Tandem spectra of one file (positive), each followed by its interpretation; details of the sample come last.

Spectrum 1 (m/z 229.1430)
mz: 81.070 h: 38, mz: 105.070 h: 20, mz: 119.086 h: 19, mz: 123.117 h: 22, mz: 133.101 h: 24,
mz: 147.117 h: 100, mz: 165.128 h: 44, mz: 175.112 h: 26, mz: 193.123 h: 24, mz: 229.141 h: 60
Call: Losses from the precursor: 2 H2O to 193.123, 3 H2O to 175.112, CH2O2 + H2O to 165.128. Low-mass fragments fit 123.117 C9H15+, 81.070 C6H9+. Observed at 270 s.

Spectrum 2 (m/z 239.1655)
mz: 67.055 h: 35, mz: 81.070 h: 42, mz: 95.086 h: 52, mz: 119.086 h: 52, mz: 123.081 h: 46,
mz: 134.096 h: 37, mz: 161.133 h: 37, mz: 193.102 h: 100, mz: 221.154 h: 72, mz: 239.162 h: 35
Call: Fragment formulas: 221.154 C14H21O2+, 95.086 C7H11+. Composition C14H23O3+; not identified further. (p = 1.00). Observed at 278 s.

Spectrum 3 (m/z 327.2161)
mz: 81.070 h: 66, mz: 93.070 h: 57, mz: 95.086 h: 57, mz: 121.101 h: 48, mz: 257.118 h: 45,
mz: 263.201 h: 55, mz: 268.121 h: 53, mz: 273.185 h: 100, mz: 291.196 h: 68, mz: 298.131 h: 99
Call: Likely formula C18H30O5 ([M+H]+, ion C18H31O5+). This scan alone may not settle the call. (p = 0.76). Observed at 261 s.

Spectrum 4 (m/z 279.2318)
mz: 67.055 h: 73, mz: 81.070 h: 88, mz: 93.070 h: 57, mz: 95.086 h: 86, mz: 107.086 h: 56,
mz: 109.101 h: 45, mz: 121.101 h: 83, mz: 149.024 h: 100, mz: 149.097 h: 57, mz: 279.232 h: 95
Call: Peaks explained: 121.101 C9H13+, 95.086 C7H11+, 81.070 C6H9+, 67.055 C5H7+. Composition C18H31O2+; not identified further. Likely class: Fatty Acyls. May be an in-source fragment. (p = 1.00). Observed at 266 s.

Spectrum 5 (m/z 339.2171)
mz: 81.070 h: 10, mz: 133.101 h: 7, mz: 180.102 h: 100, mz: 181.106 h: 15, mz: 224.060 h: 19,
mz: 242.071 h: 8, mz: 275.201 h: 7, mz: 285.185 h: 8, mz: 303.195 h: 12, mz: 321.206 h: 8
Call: Peaks explained: 321.206 C19H29O4+, 303.195 C19H27O3+, 285.185 C19H25O2+, 275.201 C18H27O2+, 133.101 C10H13+, 81.070 C6H9+. Tentative composition C19H31O5+. Some main peaks are unassigned, so the spectrum may be mixed. Observed at 268 s.

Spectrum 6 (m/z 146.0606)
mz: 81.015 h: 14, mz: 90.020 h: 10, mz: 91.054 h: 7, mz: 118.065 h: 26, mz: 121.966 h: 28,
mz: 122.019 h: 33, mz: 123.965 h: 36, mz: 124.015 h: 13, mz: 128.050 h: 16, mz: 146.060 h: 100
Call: Assigned ions: 128.050 C9H6N+, 118.065 C8H8N+, 91.054 C7H7+. Tentative composition C9H8NO+. Observed at 281 s.

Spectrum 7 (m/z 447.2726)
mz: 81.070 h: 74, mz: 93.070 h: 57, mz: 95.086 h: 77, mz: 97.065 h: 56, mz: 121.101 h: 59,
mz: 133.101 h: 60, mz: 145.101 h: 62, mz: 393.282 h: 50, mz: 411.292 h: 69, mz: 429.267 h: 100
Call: Low-mass fragments fit 145.101 C11H13+, 133.101 C10H13+, 121.101 C9H13+, 97.065 C6H9O+, 95.086 C7H11+, 93.070 C7H9+, 81.070 C6H9+. Observed at 278 s.

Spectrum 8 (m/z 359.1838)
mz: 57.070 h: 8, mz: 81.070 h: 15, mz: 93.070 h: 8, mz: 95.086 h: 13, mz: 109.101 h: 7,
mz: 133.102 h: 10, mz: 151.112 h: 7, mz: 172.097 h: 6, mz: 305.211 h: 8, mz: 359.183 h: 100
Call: Tentative composition C19H28NaO5+. This scan alone may not settle the call. (p = 0.64). Observed at 268 s.

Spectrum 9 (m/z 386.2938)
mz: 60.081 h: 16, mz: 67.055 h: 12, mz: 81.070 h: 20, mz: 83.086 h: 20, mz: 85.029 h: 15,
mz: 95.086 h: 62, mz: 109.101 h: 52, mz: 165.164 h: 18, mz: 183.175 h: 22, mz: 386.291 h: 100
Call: Low-mass fragments fit 165.164 C12H21+, 109.101 C8H13+, 95.086 C7H11+, 85.029 C4H5O2+, 83.086 C6H11+, 81.070 C6H9+, 67.055 C5H7+, 60.081 C3H10N+. Observed at 271 s.

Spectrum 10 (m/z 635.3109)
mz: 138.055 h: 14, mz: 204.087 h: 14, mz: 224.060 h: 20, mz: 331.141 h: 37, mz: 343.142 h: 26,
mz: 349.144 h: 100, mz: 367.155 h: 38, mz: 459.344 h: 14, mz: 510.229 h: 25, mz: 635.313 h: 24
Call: No confident match or formula. Observed at 271 s.

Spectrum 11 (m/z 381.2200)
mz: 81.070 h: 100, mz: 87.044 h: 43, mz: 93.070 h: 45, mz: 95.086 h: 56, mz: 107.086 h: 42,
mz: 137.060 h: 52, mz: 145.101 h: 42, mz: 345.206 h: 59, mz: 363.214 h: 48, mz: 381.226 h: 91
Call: Ranked ion formulas (unconfirmed): C21H34O4P+ (score 0.13, explains 90%). Low-mass fragments fit 145.101 C11H13+, 107.086 C8H11+, 95.086 C7H11+, 93.070 C7H9+, 87.044 C4H7O2+, 81.070 C6H9+. Observed at 277 s.

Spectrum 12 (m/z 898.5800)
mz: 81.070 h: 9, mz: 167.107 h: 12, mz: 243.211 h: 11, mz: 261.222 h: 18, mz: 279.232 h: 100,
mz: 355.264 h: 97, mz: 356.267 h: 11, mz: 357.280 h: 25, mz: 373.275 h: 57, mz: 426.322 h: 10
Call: Low-mass fragments fit 81.070 C6H9+. Observed at 259 s.

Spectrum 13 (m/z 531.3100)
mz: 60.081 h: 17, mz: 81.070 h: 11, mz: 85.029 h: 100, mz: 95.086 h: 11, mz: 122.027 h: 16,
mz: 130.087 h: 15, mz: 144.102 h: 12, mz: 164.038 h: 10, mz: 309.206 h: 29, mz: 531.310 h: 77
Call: Ranked ion formulas (unconfirmed): C26H47N2O7S+ (score 0.38, explains 100%). Low-mass fragments fit 144.102 C7H14NO2+, 95.086 C7H11+, 85.029 C4H5O2+, 81.070 C6H9+, 60.081 C3H10N+. Observed at 261 s.

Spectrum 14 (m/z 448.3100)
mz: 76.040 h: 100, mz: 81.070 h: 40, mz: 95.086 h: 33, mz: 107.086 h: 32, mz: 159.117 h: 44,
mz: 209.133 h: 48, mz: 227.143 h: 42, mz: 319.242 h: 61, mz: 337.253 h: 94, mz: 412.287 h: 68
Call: Low-mass fragments fit 159.117 C12H15+, 107.086 C8H11+, 95.086 C7H11+, 81.070 C6H9+, 76.040 C2H6NO2+. Observed at 272 s.

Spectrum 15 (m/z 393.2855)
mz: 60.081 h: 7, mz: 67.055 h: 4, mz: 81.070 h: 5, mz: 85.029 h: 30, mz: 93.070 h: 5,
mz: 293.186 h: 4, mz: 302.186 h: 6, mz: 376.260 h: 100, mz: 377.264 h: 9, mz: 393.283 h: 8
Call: Assigned ions: 376.260 C21H34N3O3+, 85.029 C4H5O2+, 60.081 C3H10N+. Tentative composition C21H37N4O3+. (p = 0.66). Observed at 282 s.

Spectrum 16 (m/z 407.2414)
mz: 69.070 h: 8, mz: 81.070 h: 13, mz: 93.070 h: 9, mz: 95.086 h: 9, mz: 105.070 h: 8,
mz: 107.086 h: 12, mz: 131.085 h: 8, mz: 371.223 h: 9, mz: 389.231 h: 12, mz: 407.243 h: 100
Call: Likely formula C21H36O6 ([M+Na]+, ion C21H36NaO6+). This scan alone may not settle the call. (p = 0.76). Observed at 267 s.

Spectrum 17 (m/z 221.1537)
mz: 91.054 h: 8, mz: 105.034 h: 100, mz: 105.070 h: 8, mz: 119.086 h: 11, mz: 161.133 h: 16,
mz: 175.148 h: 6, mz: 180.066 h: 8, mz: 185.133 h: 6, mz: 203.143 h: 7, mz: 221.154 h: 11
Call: Assigned ions: 161.133 C12H17+, 105.034 C7H5O+. Likely formula C14H20O2 ([M+H]+, ion C14H21O2+). (p = 0.78). Observed at 273 s.

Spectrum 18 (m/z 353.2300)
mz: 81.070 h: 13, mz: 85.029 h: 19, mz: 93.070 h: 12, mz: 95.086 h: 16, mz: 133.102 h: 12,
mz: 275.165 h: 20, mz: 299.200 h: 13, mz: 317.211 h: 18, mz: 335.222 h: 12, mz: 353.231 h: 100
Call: Likely formula C18H34O5 ([M+Na]+, ion C18H34NaO5+). This scan alone may not settle the call. (p = 0.71). Observed at 267 s.

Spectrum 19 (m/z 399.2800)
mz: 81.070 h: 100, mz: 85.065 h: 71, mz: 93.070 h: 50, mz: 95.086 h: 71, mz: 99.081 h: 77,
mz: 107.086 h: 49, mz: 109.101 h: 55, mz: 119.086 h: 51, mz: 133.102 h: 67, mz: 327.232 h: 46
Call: Low-mass fragments fit 133.102 C10H13+, 119.086 C9H11+, 109.101 C8H13+, 107.086 C8H11+, 95.086 C7H11+, 93.070 C7H9+, 85.065 C5H9O+, 81.070 C6H9+. Observed at 261 s.

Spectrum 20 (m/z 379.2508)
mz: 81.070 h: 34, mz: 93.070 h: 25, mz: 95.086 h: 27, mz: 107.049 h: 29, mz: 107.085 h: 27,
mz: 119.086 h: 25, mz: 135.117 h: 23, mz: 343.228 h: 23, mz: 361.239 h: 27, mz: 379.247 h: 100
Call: Ranked ion formulas (unconfirmed): C22H36ClN2O+ (score 0.16, explains 90%); C23H31N4O+ (score 0.10, explains 90%); C21H36N2O2P+ (score 0.09, explains 90%). Losses from the precursor: H2O to 361.239. Low-mass fragments fit 135.117 C10H15+, 119.086 C9H11+, 107.085 C8H11+, 95.086 C7H11+, 93.070 C7H9+, 81.070 C6H9+. Observed at 282 s.

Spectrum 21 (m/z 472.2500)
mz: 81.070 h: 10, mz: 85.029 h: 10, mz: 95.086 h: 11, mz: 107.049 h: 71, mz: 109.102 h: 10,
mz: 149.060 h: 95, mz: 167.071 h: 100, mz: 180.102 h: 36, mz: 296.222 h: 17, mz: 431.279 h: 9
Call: Ranked ion formulas (unconfirmed): C30H34NO4+ (score 0.19, explains 93%). Low-mass fragments fit 109.102 C8H13+, 95.086 C7H11+, 85.029 C4H5O2+, 81.070 C6H9+. Observed at 261 s.

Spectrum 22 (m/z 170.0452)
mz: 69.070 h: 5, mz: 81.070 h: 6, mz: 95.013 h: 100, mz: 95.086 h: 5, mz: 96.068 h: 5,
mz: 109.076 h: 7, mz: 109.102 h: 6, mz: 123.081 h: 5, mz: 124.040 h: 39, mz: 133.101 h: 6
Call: Peaks explained: 124.040 C6H6NO2+, 95.013 C5H3O2+. [M+H]+ of C7H7NO4; probably N-(2-furoyl)glycine, O=C(O)CNC(=O)c1ccco1 or a near isomer. (p = 0.78). Observed at 266 s.
Candidates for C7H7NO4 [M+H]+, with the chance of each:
  0.42 N-(2-furoyl)glycine, O=C(O)CNC(=O)c1ccco1
  0.58 something else

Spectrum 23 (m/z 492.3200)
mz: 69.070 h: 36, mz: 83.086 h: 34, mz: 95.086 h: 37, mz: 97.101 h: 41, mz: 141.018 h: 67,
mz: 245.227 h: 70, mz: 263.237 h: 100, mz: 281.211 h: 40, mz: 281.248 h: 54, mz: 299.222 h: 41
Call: Likely formula C24H42O9 ([M+NH4]+, ion C24H46NO9+). This scan alone may not settle the call. (p = 0.87). Observed at 276 s.
Candidates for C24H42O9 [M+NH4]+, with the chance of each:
  0.07 CCCCCCC(CC=CCCCCCCCC(=O)O)OC1OC(C(=O)O)C(O)C(O)C1O (in silico)
  0.03 CCCCCCCCC=CC(CCCCCCC(=O)O)OC1OC(C(=O)O)C(O)C(O)C1O (in silico)
  0.90 something else

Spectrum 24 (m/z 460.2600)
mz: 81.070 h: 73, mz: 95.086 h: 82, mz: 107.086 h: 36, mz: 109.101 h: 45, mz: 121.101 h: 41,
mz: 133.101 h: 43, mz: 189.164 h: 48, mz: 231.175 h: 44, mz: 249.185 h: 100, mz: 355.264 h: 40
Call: Ranked ion formulas (unconfirmed): C28H34N3O3+ (score 0.35, explains 100%); C26H39NO4P+ (score 0.09, explains 100%). Low-mass fragments fit 133.101 C10H13+, 121.101 C9H13+, 109.101 C8H13+, 107.086 C8H11+, 95.086 C7H11+, 81.070 C6H9+. Observed at 259 s.

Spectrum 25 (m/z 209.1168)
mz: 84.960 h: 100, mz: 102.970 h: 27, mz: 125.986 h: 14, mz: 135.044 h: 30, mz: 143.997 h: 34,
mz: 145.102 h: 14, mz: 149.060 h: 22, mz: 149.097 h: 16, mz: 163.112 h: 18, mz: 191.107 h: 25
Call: Peaks explained: 191.107 C12H15O2+, 149.060 C9H9O2+, 135.044 C8H7O2+. Tentative composition C12H17O3+. (p = 0.73). Observed at 270 s.

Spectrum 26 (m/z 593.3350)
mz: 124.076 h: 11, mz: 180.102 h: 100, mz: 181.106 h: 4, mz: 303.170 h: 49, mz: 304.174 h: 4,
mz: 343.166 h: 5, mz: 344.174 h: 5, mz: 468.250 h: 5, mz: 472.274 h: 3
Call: Peaks explained: 303.170 C17H23N2O3+, 180.102 C10H14NO2+, 124.076 C7H10NO+. Tentatively Urobilinogen, CCC1=C(C)C(Cc2[nH]c(Cc3[nH]c(CC4NC(=O)C(C)=C4CC)c(C)c3CCC(=O)O)c(CCC(=O)O)c2C)NC1=O (C33H44N4O6, [M+H]+). Likely class: Tetrapyrroles and derivatives. (p = 0.70). Observed at 266 s.
Candidates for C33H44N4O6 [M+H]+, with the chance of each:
  0.70 Urobilinogen, CCC1=C(C)C(Cc2[nH]c(Cc3[nH]c(CC4NC(=O)C(C)=C4CC)c(C)c3CCC(=O)O)c(CCC(=O)O)c2C)NC1=O
  0.06 CCC1=C(C)C(Cc2[nH]c(Cc3[nH]c(CC4NC(=O)C(CC)=C4C)c(C)c3CCC(=O)O)c(CCC(=O)O)c2C)NC1=O
  0.24 something else

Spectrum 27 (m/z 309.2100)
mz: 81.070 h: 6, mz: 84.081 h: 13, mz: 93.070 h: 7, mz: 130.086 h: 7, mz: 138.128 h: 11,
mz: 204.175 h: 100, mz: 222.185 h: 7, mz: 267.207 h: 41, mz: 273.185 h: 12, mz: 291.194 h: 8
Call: Low-mass fragments fit 138.128 C9H16N+, 93.070 C7H9+, 84.081 C5H10N+, 81.070 C6H9+. Observed at 274 s.

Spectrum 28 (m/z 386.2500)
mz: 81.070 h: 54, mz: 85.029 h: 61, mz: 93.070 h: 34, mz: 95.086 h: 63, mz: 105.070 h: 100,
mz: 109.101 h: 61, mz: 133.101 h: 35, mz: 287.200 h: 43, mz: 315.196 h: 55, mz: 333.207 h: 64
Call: Low-mass fragments fit 133.101 C10H13+, 109.101 C8H13+, 105.070 C8H9+, 95.086 C7H11+, 93.070 C7H9+, 85.029 C4H5O2+, 81.070 C6H9+. Observed at 267 s.

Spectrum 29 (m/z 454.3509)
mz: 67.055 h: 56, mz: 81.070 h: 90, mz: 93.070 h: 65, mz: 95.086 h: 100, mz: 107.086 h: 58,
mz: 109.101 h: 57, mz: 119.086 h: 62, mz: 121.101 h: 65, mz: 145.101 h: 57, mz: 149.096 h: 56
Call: Main product ions: 121.101 C9H13+, 119.086 C9H11+, 107.086 C8H11+, 95.086 C7H11+, 93.070 C7H9+, 81.070 C6H9+. Likely formula C26H44O5 ([M+NH4]+, ion C26H48NO5+). (p = 0.85). Observed at 259 s.

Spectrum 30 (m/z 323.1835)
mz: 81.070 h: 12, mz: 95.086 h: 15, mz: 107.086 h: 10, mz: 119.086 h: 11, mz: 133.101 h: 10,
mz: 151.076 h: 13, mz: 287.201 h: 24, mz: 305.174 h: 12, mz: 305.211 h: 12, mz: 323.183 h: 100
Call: Tentative composition C16H28NaO5+. This ion alone may not settle the call. (p = 0.80). Observed at 267 s.

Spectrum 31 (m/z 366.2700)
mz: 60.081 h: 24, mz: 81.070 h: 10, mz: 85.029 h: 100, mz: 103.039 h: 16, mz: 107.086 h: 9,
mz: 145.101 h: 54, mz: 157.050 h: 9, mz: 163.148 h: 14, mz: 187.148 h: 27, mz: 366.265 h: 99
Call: Low-mass fragments fit 163.148 C12H19+, 145.101 C11H13+, 107.086 C8H11+, 103.039 C4H7O3+, 85.029 C4H5O2+, 81.070 C6H9+, 60.081 C3H10N+. Observed at 260 s.

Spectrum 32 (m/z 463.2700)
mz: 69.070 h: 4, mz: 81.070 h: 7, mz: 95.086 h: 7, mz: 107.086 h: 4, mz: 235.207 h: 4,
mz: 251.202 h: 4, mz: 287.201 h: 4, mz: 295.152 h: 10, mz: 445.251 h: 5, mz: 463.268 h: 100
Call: Tentative composition C24H40NaO7+. This ion alone may not settle the call. (p = 0.63). Observed at 268 s.

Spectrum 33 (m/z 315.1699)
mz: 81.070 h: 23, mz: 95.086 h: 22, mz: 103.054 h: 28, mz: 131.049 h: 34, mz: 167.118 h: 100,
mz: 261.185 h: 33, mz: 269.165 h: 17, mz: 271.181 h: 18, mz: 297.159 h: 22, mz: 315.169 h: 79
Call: Losses from the precursor: H2O to 297.159, CO2 to 271.181, CH2O2 to 269.165. Low-mass fragments fit 103.054 C8H7+, 95.086 C7H11+, 81.070 C6H9+. Observed at 257 s.

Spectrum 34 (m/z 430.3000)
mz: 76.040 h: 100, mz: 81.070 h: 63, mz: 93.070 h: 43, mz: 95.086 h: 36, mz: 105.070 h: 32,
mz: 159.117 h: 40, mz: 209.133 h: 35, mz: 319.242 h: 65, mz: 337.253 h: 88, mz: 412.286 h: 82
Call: Low-mass fragments fit 159.117 C12H15+, 105.070 C8H9+, 95.086 C7H11+, 93.070 C7H9+, 81.070 C6H9+, 76.040 C2H6NO2+. Observed at 260 s.

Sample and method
Source: Homo sapiens
MS platform: Q Exactive
Run details: clinical group: healthy; material: urine; method: C18 positive ESI, Q Exactive; extract: methanol
Data set: Amerindians UrbanizationGradient
MassIVE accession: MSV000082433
